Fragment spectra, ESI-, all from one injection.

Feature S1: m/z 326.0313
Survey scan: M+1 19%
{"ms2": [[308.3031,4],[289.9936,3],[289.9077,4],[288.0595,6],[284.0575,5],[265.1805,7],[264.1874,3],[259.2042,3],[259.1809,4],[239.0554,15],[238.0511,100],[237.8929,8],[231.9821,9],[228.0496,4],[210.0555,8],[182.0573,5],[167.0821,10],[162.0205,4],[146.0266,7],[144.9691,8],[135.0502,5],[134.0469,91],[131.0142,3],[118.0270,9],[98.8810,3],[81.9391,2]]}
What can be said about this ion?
Tentative composition C16H8NO7-. Eluted at 182 s.

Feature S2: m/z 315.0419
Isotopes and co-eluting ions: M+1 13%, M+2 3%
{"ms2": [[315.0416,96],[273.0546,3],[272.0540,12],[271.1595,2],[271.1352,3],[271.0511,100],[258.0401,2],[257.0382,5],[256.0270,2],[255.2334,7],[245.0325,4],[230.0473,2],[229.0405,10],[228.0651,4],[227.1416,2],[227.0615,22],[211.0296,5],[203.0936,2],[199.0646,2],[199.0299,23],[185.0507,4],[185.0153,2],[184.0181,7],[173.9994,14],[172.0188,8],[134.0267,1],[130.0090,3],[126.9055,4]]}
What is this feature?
Neutral losses: CO2 to 271.0511, C3H2O3 to 229.0405. Ranked ion formulas (unconfirmed): C10H11N4O6S- (score 0.69, explains 75%). If right, neutral C10H12N4O6S, [M-H]-. If C10H11N4O6S-: peaks explained: 271.0511 C9H11N4O4S-, 229.0405 C7H9N4O3S-, 227.0615 C8H11N4O2S-, 185.0507 C6H9N4OS-, 184.0181 C6H6N3O2S-, 172.0188 C5H6N3O2S-. Eluted at 185 s.

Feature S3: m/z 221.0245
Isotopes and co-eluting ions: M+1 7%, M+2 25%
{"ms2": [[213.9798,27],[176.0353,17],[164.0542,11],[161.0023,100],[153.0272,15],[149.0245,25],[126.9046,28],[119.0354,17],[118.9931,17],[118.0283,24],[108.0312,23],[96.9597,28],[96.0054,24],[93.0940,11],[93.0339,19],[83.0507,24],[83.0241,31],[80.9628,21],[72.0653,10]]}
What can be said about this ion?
Neutral losses: C2H4O2 to 161.0023. Ranked ion formulas (unconfirmed): C6H9N2O5S- (score 0.65, explains 58%). If C6H9N2O5S-: fragment formulas: 161.0023 C4H5N2O3S-, 119.0354 C4H7O4-, 118.9931 C2H3N2O2S-, 108.0312 C2H6NO4-, 96.9597 HO4S-, 93.0339 C6H5O-, 83.0507 C5H7O-, 83.0241 C3H3N2O-. Eluted at 180 s.

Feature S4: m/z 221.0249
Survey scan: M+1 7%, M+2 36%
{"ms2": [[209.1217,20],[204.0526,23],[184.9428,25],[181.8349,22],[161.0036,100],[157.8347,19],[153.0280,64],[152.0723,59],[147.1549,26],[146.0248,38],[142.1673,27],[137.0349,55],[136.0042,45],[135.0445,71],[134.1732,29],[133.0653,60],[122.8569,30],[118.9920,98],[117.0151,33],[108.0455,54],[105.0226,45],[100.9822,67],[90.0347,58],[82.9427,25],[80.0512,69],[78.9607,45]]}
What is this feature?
Neutral losses: C2H4O2 to 161.0036. Eluted at 184 s.

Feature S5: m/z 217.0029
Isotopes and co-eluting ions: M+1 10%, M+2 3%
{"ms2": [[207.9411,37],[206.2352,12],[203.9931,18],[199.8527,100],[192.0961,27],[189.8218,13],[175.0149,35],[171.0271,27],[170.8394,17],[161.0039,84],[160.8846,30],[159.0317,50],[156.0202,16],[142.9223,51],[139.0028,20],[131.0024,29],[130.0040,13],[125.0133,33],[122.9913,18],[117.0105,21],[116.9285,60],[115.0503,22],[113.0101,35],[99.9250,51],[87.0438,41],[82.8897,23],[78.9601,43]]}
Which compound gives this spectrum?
Neutral losses: C3H2O3 to 131.0024. Eluted at 184 s.

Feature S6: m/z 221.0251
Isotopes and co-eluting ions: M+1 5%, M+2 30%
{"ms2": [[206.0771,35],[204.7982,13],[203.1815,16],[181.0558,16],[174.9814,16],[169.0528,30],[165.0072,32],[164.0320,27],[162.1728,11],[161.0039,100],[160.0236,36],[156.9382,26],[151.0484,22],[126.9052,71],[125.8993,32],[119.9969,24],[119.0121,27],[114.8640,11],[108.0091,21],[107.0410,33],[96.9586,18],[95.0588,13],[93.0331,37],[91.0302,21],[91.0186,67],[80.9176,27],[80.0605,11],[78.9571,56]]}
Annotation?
Neutral losses: C2H6O to 174.9814, C2H4O2 to 161.0039. Eluted at 185 s.

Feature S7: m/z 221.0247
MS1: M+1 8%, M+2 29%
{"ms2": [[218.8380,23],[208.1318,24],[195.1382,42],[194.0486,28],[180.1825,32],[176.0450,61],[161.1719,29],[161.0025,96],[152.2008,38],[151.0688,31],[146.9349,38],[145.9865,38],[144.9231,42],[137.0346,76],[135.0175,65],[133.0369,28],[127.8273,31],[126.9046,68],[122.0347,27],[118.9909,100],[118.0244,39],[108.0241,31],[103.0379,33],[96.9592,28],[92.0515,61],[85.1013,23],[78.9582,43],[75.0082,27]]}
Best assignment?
Neutral losses: C2H4O2 to 161.0025. Ranked ion formulas (unconfirmed): C6H9N2O5S- (score 0.31, explains 42%). Eluted at 182 s.

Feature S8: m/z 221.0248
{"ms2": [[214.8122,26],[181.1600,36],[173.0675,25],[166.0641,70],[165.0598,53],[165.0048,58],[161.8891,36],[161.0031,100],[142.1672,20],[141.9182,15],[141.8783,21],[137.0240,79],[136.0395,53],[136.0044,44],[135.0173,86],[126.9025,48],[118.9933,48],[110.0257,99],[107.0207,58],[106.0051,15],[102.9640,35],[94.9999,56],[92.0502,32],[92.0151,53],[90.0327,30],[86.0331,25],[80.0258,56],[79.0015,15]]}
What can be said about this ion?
Neutral losses: C2H4O2 to 161.0031. Ranked ion formulas (unconfirmed): C6H9N2O5S- (score 0.25, explains 51%). Eluted at 186 s.

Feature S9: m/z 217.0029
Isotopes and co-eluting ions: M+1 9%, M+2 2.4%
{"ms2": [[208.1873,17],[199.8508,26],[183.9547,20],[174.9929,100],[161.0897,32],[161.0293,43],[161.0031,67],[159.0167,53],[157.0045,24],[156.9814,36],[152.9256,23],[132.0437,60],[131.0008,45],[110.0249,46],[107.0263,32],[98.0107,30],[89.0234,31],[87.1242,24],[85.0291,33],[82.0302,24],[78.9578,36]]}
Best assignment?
Neutral losses: C2H4O2 to 156.9814, C3H2O3 to 131.0008. Eluted at 188 s.

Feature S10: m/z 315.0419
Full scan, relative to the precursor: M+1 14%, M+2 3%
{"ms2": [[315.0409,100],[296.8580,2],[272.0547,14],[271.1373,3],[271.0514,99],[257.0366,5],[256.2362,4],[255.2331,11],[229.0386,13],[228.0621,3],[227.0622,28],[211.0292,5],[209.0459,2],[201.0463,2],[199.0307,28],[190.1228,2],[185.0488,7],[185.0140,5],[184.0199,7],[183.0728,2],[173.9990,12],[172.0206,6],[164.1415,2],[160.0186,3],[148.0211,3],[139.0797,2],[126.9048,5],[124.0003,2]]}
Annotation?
Neutral losses: CO2 to 271.0514, C3H2O3 to 229.0386. Ranked ion formulas (unconfirmed): C10H11N4O6S- (score 0.57, explains 79%). If right, neutral C10H12N4O6S, [M-H]-. If C10H11N4O6S-: assigned ions: 271.0514 C9H11N4O4S-, 227.0622 C8H11N4O2S-, 199.0307 C6H7N4O2S-, 173.9990 C4H4N3O3S-. Eluted at 184 s.

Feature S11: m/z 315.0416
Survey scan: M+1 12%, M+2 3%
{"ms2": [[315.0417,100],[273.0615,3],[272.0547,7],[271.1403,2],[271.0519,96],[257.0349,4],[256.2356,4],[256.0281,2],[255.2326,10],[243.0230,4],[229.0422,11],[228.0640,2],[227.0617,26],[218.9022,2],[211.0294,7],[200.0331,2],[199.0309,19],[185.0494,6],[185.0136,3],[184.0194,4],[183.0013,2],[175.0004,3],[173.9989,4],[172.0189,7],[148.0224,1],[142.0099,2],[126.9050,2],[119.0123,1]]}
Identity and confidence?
Neutral losses: CO2 to 271.0519. Ranked ion formulas (unconfirmed): C10H11N4O6S- (score 0.65, explains 81%). If right, neutral C10H12N4O6S, [M-H]-. If C10H11N4O6S-: assigned ions: 271.0519 C9H11N4O4S-, 257.0349 C8H9N4O4S-, 227.0617 C8H11N4O2S-, 185.0494 C6H9N4OS-, 184.0194 C6H6N3O2S-, 173.9989 C4H4N3O3S-, 172.0189 C5H6N3O2S-. Eluted at 178 s.

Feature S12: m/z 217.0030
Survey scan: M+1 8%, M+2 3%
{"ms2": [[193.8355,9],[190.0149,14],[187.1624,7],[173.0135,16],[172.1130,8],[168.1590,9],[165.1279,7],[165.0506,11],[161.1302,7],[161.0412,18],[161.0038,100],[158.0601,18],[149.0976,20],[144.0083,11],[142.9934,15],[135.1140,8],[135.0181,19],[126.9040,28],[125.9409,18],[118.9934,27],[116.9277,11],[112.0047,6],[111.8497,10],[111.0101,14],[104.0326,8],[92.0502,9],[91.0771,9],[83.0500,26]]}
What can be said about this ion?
Neutral losses: CO2 to 173.0135. Eluted at 182 s.

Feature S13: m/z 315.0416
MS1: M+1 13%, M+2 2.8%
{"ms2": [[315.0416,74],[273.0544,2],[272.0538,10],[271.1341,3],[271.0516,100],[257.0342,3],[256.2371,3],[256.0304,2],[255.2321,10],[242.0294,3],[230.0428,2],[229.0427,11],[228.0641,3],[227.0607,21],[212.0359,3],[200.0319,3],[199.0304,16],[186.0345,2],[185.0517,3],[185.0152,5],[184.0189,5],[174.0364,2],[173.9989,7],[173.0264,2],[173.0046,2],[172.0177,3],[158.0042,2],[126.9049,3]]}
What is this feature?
Neutral losses: CO2 to 271.0516. Ranked ion formulas (unconfirmed): C10H11N4O6S- (score 0.63, explains 79%). If right, neutral C10H12N4O6S, [M-H]-. If C10H11N4O6S-: fragment formulas: 271.0516 C9H11N4O4S-, 227.0607 C8H11N4O2S-, 199.0304 C6H7N4O2S-, 184.0189 C6H6N3O2S-, 173.9989 C4H4N3O3S-. Eluted at 177 s.

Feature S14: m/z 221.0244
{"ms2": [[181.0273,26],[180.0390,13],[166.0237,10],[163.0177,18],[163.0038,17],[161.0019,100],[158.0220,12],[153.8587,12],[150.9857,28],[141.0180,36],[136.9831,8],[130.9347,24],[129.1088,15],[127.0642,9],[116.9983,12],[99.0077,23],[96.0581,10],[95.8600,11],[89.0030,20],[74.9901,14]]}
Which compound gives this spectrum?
Neutral losses: C2H4O2 to 161.0019. Ranked ion formulas (unconfirmed): C6H9N2O5S- (score 0.15, explains 59%). Eluted at 181 s.

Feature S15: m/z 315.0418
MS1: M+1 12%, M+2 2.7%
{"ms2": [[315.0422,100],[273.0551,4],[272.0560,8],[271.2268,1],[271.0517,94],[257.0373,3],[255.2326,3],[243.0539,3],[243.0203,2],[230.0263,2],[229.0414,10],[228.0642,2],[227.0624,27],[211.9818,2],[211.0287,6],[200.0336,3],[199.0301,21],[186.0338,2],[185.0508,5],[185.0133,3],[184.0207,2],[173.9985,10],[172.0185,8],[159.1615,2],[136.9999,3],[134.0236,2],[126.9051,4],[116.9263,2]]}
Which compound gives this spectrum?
Neutral losses: CO2 to 271.0517, C3H2O3 to 229.0414. Ranked ion formulas (unconfirmed): C10H11N4O6S- (score 0.71, explains 82%). If right, neutral C10H12N4O6S, [M-H]-. If C10H11N4O6S-: fragment formulas: 271.0517 C9H11N4O4S-, 229.0414 C7H9N4O3S-, 227.0624 C8H11N4O2S-, 185.0508 C6H9N4OS-, 173.9985 C4H4N3O3S-, 172.0185 C5H6N3O2S-. Eluted at 181 s.

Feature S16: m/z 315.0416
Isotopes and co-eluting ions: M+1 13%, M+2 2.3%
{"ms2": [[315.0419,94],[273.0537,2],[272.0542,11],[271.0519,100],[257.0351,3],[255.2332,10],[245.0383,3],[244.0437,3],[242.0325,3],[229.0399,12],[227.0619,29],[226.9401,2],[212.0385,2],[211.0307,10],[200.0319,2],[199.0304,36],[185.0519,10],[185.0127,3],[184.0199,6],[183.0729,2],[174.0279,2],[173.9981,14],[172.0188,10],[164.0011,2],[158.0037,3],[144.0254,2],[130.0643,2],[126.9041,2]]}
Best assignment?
Neutral losses: CO2 to 271.0519, C3H2O3 to 229.0399. Ranked ion formulas (unconfirmed): C10H11N4O6S- (score 0.68, explains 87%). If right, neutral C10H12N4O6S, [M-H]-. If C10H11N4O6S-: main product ions: 271.0519 C9H11N4O4S-, 229.0399 C7H9N4O3S-, 227.0619 C8H11N4O2S-, 211.0307 C7H7N4O2S-, 199.0304 C6H7N4O2S-, 173.9981 C4H4N3O3S-, 172.0188 C5H6N3O2S-. Eluted at 180 s.

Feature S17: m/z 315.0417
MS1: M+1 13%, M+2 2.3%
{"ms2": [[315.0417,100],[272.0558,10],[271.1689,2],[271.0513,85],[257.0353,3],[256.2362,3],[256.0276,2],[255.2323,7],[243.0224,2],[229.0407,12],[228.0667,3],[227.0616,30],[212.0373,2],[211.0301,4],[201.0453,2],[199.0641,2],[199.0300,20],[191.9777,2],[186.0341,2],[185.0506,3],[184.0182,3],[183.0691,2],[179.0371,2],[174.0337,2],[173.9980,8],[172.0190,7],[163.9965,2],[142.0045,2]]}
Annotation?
Neutral losses: CO2 to 271.0513, C3H2O3 to 229.0407. Ranked ion formulas (unconfirmed): C10H11N4O6S- (score 0.62, explains 80%). If right, neutral C10H12N4O6S, [M-H]-. If C10H11N4O6S-: fragment formulas: 271.0513 C9H11N4O4S-, 229.0407 C7H9N4O3S-, 227.0616 C8H11N4O2S-, 173.9980 C4H4N3O3S-, 172.0190 C5H6N3O2S-. Eluted at 182 s.

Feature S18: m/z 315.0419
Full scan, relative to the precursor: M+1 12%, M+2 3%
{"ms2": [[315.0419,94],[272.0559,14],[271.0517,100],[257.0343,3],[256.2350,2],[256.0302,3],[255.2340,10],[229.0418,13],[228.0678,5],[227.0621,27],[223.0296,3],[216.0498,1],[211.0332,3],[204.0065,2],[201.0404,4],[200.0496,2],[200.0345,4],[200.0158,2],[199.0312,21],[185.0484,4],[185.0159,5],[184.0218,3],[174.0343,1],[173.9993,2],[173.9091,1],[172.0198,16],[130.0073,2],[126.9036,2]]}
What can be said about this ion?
Neutral losses: CO2 to 271.0517, C3H2O3 to 229.0418. Ranked ion formulas (unconfirmed): C10H11N4O6S- (score 0.53, explains 76%). If right, neutral C10H12N4O6S, [M-H]-. If C10H11N4O6S-: peaks explained: 271.0517 C9H11N4O4S-, 227.0621 C8H11N4O2S-, 172.0198 C5H6N3O2S-. Eluted at 186 s.

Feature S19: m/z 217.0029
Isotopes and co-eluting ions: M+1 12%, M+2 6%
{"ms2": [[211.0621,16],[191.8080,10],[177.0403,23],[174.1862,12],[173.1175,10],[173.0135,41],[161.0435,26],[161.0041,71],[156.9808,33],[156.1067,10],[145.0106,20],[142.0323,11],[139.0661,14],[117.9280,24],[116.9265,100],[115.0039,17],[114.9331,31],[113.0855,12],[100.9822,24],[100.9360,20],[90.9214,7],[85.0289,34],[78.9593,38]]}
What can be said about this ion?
Neutral losses: C2H4O2 to 156.9808. Eluted at 177 s.
